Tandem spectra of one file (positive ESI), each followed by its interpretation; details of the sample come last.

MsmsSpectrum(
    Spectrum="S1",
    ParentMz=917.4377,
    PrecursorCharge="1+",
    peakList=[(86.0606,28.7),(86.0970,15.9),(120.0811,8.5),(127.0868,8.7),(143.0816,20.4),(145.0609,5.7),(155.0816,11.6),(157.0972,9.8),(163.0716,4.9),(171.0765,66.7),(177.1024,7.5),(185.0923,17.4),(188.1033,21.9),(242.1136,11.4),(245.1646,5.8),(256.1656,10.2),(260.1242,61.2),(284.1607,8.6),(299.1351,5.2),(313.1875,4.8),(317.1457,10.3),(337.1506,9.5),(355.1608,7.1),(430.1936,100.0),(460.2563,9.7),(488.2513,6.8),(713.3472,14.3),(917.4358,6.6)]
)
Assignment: Low-mass fragments fit 171.0765 C7H11N2O3+, 145.0609 C5H9N2O3+, 143.0816 C6H11N2O2+, 127.0868 C6H11N2O+, 120.0811 C8H10N+, 86.0970 C5H12N+, 86.0606 C4H8NO+. Often a marker: 86.0970 (leucine or isoleucine immonium); isomers are possible. No confident formula. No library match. RT = 3.3 min

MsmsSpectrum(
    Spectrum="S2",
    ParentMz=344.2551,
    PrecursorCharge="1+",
    peakList=[(86.0970,100.0,"C5H12N+"),(132.1020,2.1),(185.1650,39.9,"C10H21N2O+"),(199.1806,24.8,"C11H23N2O+"),(213.1598,18.9,"C11H21N2O2+"),(227.1754,9.1,"C12H23N2O2+"),(231.1705,16.5,"C11H23N2O3+"),(245.0921,1.0),(344.2544,1.3,"C17H34N3O4+ (precursor)")]
)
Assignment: [M+H]+ of C17H33N3O4; a weak lead is Val-Leu-Ile, CCC(C)C(NC(=O)C(CC(C)C)NC(=O)C(N)C(C)C)C(=O)O or something close to it. Likely class: Polypeptides. RT = 3.3 min

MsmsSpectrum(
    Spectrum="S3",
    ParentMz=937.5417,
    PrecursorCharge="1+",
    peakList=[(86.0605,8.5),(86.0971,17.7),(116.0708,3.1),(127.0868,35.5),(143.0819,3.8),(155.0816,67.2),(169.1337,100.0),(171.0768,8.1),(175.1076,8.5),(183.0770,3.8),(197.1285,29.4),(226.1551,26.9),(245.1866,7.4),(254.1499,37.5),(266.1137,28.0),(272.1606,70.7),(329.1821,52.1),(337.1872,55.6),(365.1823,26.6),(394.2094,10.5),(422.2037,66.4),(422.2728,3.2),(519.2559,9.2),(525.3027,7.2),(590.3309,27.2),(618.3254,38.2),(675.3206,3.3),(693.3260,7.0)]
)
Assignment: Low-mass fragments fit 171.0768 C7H11N2O3+, 155.0816 C7H11N2O2+, 127.0868 C6H11N2O+, 86.0971 C5H12N+, 86.0605 C4H8NO+. Often a marker: 86.0971 (leucine or isoleucine immonium); isomers are possible. No confident formula. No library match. RT = 3.3 min

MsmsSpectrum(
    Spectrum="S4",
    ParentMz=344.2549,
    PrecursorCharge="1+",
    peakList=[(84.0814,1.4),(86.0970,100.0,"C5H12N+"),(116.0710,1.2),(118.0865,1.1),(132.1021,2.0),(158.0925,1.4),(170.0599,1.7),(175.1190,5.7),(184.1527,1.1),(185.1650,36.1,"C10H21N2O+"),(199.1806,41.8,"C11H23N2O+"),(213.1599,14.5,"C11H21N2O2+"),(227.1754,14.4,"C12H23N2O2+"),(231.1704,10.2,"C11H23N2O3+"),(344.2527,1.1,"C17H34N3O4+ (precursor)")]
)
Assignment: [M+H]+ of C17H33N3O4; a weak lead is Val-Leu-Ile, CCC(C)C(NC(=O)C(CC(C)C)NC(=O)C(N)C(C)C)C(=O)O or something close to it. RT = 3.4 min

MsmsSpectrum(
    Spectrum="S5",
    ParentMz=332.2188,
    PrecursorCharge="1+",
    peakList=[(86.0971,33.8,"C5H12N+"),(87.0559,6.6,"C3H7N2O+"),(105.0663,2.1),(128.1073,6.8,"C7H14NO+"),(132.1022,5.0,"C6H14NO2+"),(173.1287,100.0,"C8H17N2O2+"),(201.0774,5.7),(201.1237,19.1,"C9H17N2O3+"),(215.1188,1.0),(219.0744,1.2),(245.1861,1.9)]
)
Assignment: [M+H]+ of C15H29N3O5; a weak lead is Ser-Ile-Leu, CCC(C)C(NC(=O)C(N)CO)C(=O)NC(CC(C)C)C(=O)O or something close to it. Likely class: Carboxylic acids and derivatives. RT = 3.4 min.
Ranked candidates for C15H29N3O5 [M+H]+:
  Ser-Ile-Ile, CCC(C)C(NC(=O)C(NC(=O)C(N)CO)C(C)CC)C(=O)O (0.16)
  Ser-Ile-Leu, CCC(C)C(NC(=O)C(N)CO)C(=O)NC(CC(C)C)C(=O)O (0.10)
  Ser-Leu-Leu, CC(C)CC(NC(=O)C(CC(C)C)NC(=O)C(N)CO)C(=O)O (0.04)
  Ser-Leu-Ile, CCC(C)C(NC(=O)C(CC(C)C)NC(=O)C(N)CO)C(=O)O (0.04)
  none of these (0.66)

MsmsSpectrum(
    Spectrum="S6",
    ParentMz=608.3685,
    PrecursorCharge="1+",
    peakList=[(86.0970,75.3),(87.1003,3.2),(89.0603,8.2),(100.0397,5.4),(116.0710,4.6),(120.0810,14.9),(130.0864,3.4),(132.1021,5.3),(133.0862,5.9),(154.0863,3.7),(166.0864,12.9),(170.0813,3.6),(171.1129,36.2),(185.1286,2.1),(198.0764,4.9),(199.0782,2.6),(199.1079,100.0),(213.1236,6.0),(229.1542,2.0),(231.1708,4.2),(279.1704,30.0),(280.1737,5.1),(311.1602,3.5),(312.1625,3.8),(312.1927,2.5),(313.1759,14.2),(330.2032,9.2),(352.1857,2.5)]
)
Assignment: Low-mass fragments fit 133.0862 C6H13O3+, 132.1021 C6H14NO2+, 120.0810 C8H10N+, 100.0397 C4H6NO2+, 89.0603 C4H9O2+, 86.0970 C5H12N+. Often a marker: 86.0970 (leucine or isoleucine immonium); isomers are possible. No confident formula. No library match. RT = 3.5 min

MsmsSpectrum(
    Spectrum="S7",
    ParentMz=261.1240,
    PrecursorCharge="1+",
    peakList=[(86.0606,9.2,"C4H8NO+"),(86.0970,7.1,"C5H12N+"),(91.0547,3.4),(103.0546,2.8),(107.0495,1.2),(114.0553,9.5,"C5H8NO2+"),(118.0866,1.2),(120.0810,100.0,"C8H10N+"),(130.0653,1.2),(131.0493,4.3,"C9H7O+"),(132.1021,1.5),(136.0758,3.5),(148.0758,1.8),(160.1121,10.4,"C11H14N+"),(170.0692,2.9),(170.0964,5.8,"C12H12N+ loss of C2H5NO3"),(187.1231,50.4,"C12H15N2+ loss of C2H2O3"),(188.1070,7.9,"C12H14NO+ loss of C2H3NO2"),(197.1075,1.3),(197.1286,1.1),(215.1180,81.3,"C13H15N2O+ loss of CH2O2"),(216.1019,2.8),(216.1375,1.0),(233.1287,4.4,"C13H17N2O2+ loss of CO"),(233.1638,1.4),(243.1128,40.6,"C14H15N2O2+ loss of H2O"),(261.1234,54.2,"C14H17N2O3+ (precursor)")]
)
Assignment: Likely cyclo(-L-Phe-D-6-Hyp), O=C1C(Cc2ccccc2)N=C(O)C2(O)CCCN12 or a close isomer (C14H16N2O3, [M+H]+). Likely class: Carboxylic acids and derivatives. RT = 3.5 min.
Ranked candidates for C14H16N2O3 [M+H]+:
  cyclo(Phe-4-Hyp), O=C1C(Cc2ccccc2)N=C(O)C2CC(O)CN12 (0.30)
  cyclo(-L-Phe-D-6-Hyp), O=C1C(Cc2ccccc2)N=C(O)C2(O)CCCN12 (0.22)
  O=C1NC(Cc2ccccc2)C(=O)N2CCC(O)C12 (0.08)
  3S-hydroxylcyclo(S-Pro-S-Phe), O=C1NC(Cc2ccccc2)C(=O)N2C(O)CCC12 (0.06)
  none of these (0.34)

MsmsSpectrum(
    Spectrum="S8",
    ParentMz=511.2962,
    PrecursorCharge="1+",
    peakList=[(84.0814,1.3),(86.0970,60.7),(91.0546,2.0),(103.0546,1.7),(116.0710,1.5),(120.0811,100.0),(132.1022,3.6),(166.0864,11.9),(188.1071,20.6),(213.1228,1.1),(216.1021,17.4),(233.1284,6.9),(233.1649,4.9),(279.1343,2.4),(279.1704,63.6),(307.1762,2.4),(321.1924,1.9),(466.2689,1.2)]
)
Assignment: Low-mass fragments fit 120.0811 C8H10N+, 86.0970 C5H12N+. Often a marker: 120.0811 (phenylalanine immonium), 86.0970 (leucine or isoleucine immonium); isomers are possible. Formula candidates: C33H39N2O3+ 0.39; C25H43N4O5S+ 0.10. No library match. RT = 3.5 min

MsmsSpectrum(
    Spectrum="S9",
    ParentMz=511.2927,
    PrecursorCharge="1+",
    peakList=[(86.0970,17.0,"C5H12N+"),(91.0548,1.2),(103.0547,1.7),(120.0811,100.0,"C8H10N+"),(132.1021,3.8),(166.0865,2.8),(188.1071,12.7,"C12H14NO+"),(216.1021,10.5,"C13H14NO2+"),(233.1284,4.3,"C13H17N2O2+"),(233.1651,4.0,"C14H21N2O+"),(279.1705,43.5,"C15H23N2O3+"),(307.1763,1.4),(321.1922,1.4)]
)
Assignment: Ion formula probably C28H39N4O5+. RT = 3.5 min

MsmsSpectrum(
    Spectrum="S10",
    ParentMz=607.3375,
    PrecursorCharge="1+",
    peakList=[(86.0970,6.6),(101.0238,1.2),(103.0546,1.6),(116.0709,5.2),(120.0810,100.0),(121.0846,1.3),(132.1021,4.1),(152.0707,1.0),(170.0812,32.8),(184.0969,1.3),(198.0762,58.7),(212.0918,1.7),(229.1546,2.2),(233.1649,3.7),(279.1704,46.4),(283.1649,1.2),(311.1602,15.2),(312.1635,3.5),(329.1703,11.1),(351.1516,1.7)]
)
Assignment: Low-mass fragments fit 120.0810 C8H10N+, 116.0709 C5H10NO2+, 86.0970 C5H12N+. Often a marker: 120.0810 (phenylalanine immonium); isomers are possible. No confident formula. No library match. RT = 3.6 min

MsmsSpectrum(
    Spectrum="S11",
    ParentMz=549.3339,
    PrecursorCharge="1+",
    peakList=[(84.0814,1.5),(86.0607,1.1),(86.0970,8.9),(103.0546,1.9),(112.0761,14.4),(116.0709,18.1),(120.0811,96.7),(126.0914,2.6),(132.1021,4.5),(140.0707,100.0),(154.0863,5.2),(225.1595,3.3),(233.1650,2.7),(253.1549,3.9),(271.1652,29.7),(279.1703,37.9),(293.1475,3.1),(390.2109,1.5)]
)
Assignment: Low-mass fragments fit 140.0707 C7H10NO2+, 120.0811 C8H10N+, 116.0709 C5H10NO2+, 112.0761 C6H10NO+, 86.0970 C5H12N+. Often a marker: 120.0811 (phenylalanine immonium); isomers are possible. Formula candidates: C33H45N2O5+ 0.20. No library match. RT = 3.6 min

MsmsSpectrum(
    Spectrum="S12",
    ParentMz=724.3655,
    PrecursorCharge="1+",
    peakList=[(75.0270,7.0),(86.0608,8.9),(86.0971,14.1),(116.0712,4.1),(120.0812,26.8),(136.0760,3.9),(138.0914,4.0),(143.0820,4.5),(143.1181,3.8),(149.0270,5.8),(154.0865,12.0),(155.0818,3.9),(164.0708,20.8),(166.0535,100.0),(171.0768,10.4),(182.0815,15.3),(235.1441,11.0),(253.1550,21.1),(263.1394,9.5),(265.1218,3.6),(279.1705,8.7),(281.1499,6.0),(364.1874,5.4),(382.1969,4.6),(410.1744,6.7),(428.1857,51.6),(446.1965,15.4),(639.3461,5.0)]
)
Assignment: Low-mass fragments fit 171.0768 C7H11N2O3+, 154.0865 C8H12NO2+, 120.0812 C8H10N+, 86.0971 C5H12N+, 86.0608 C4H8NO+. Often a marker: 120.0812 (phenylalanine immonium); isomers are possible. No confident formula. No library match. RT = 3.6 min

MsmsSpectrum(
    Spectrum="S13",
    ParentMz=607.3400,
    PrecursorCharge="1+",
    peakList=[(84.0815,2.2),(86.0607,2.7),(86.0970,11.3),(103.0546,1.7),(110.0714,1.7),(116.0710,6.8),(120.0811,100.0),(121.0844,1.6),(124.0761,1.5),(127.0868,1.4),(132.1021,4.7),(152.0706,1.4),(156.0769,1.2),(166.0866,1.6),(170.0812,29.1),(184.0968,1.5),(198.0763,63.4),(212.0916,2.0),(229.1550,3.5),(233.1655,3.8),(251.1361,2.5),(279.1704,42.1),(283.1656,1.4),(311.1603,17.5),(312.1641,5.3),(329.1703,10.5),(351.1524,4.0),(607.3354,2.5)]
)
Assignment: Low-mass fragments fit 120.0811 C8H10N+, 116.0710 C5H10NO2+, 86.0970 C5H12N+. Often a marker: 120.0811 (phenylalanine immonium); isomers are possible. No confident formula. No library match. RT = 3.6 min

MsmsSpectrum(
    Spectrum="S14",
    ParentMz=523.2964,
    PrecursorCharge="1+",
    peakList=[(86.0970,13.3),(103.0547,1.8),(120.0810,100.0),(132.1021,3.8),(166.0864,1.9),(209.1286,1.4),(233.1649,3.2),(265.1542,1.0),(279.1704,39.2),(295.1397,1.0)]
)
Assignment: Low-mass fragments fit 120.0810 C8H10N+, 86.0970 C5H12N+. Often a marker: 120.0810 (phenylalanine immonium); isomers are possible. Formula candidates: C34H39N2O3+ 0.19. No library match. RT = 3.6 min

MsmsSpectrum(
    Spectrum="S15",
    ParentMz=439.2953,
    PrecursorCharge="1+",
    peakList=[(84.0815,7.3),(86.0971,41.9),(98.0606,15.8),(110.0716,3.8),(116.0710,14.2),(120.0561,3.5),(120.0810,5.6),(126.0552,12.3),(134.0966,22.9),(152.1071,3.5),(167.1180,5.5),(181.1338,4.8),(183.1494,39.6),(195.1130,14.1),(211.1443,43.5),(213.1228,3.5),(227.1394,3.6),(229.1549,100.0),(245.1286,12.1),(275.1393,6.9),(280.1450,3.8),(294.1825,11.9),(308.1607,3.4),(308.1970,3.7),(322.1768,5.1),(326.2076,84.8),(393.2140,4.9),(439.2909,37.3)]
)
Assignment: Low-mass fragments fit 134.0966 C9H12N+, 126.0552 C6H8NO2+, 120.0810 C8H10N+, 116.0710 C5H10NO2+, 98.0606 C5H8NO+, 86.0971 C5H12N+, 84.0815 C5H10N+. Often a marker: 86.0971 (leucine or isoleucine immonium); isomers are possible. No confident formula. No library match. RT = 3.7 min

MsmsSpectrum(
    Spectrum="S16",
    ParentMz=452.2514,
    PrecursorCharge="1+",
    peakList=[(84.0815,3.9),(86.0971,9.9),(107.0608,5.3),(110.0718,3.3),(120.0811,8.8),(134.0715,38.9),(135.0554,7.5),(146.0815,4.4),(146.0958,2.7),(148.0867,3.3),(149.1071,3.1),(162.0664,3.5),(176.1186,6.1),(180.0771,5.1),(194.0813,12.9,"C10H12NO3+"),(220.1450,7.0),(247.1560,16.8,"C15H21NO2+•"),(258.1245,4.0),(266.1502,17.5),(293.1612,100.0,"C13H25O7+"),(304.1297,6.0),(305.1878,2.8),(307.1760,6.5,"C14H27O7+"),(321.1530,4.3),(335.2077,13.4,"C16H31O7+"),(339.1651,2.8),(406.2457,4.0),(452.2519,38.9,"C20H38NO10+ (precursor)")]
)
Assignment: Ion formula probably C20H38NO10+. This spectrum alone may not be enough to confirm it. RT = 3.7 min

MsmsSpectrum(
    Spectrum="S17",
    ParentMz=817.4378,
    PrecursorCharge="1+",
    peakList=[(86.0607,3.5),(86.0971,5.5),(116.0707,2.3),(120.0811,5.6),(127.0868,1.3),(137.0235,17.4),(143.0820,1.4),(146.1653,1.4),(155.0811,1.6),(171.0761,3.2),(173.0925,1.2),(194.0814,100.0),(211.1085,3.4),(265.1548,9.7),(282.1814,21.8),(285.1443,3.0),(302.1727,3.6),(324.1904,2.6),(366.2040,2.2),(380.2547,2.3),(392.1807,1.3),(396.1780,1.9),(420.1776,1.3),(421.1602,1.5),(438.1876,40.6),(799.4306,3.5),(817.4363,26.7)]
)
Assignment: Low-mass fragments fit 120.0811 C8H10N+, 86.0971 C5H12N+. No confident formula. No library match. RT = 3.7 min

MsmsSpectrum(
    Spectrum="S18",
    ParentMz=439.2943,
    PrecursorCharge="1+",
    peakList=[(82.0658,11.1,"C5H8N+"),(84.0814,28.2,"C5H10N+"),(86.0970,37.5,"C5H12N+"),(98.0606,14.1,"C5H8NO+"),(116.0709,6.2,"C5H10NO2+"),(120.0811,12.6,"C8H10N+"),(121.0844,5.3),(126.0552,12.8,"C6H8NO2+"),(181.1336,29.1,"C10H17N2O+"),(183.1494,42.3,"C10H19N2O+"),(195.1128,7.0,"C10H15N2O2+"),(209.1286,41.4,"C11H17N2O2+"),(211.1442,40.0,"C11H19N2O2+"),(213.1598,6.2,"C11H21N2O2+"),(227.1397,8.3,"C11H19N2O3+"),(227.1751,10.7,"C12H23N2O2+"),(229.1548,100.0,"C11H21N2O3+"),(235.1805,4.9,"C14H23N2O+"),(246.1121,8.3),(275.1391,15.7),(280.1378,5.2),(280.2018,42.3,"C15H26N3O2+"),(290.1863,11.9,"C16H24N3O2+"),(308.1966,22.3,"C16H26N3O3+"),(326.2076,79.2,"C16H28N3O4+"),(393.2162,4.9),(421.2829,5.5,"C22H37N4O4+ loss of H2O"),(439.2909,79.6,"C22H39N4O5+ (precursor)")]
)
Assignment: Ion C22H39N4O5+, likely [M+H]+ of C22H38N4O5; structure open. A better scan would help confirm this. RT = 3.8 min

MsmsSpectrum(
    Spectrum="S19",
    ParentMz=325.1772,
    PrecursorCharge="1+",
    peakList=[(84.0815,2.8),(86.0970,10.9,"C5H12N+"),(113.0713,18.0,"C5H9N2O+"),(120.0811,2.8),(125.0710,1.6),(130.0653,2.2),(132.1023,1.7),(136.0758,2.0),(138.0914,9.6,"C8H12NO+"),(148.0761,2.1),(150.0912,1.6),(166.0864,64.3,"C9H12NO2+"),(166.1224,1.6),(178.1227,2.1),(180.1015,5.1,"C10H14NO2+"),(181.1337,5.7,"C10H17N2O+"),(182.0813,2.1),(192.1387,3.2),(194.0806,1.8),(211.1079,46.6,"C10H15N2O3+"),(212.0908,1.8),(227.1389,1.5),(235.1803,1.6),(238.1439,5.7,"C13H20NO3+ loss of C3H5NO2"),(261.1601,2.6),(279.1704,100.0,"C15H23N2O3+ loss of CH2O2"),(307.1656,5.8,"C16H23N2O4+ loss of H2O"),(325.1759,21.6,"C16H25N2O5+ (precursor)")]
)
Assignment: Ion C16H25N2O5+, likely [M+H]+ of C16H24N2O5; structure open. Likely class: Carboxylic acids and derivatives. RT = 3.8 min

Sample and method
Species: Alteromonas
Instrument: Q Exactive
Preparation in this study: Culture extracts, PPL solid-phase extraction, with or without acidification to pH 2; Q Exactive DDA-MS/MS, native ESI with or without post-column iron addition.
Sample metadata: genotype: wild type; extract: PPL SPE, acidified to pH 2; medium: iron-free medium
Title: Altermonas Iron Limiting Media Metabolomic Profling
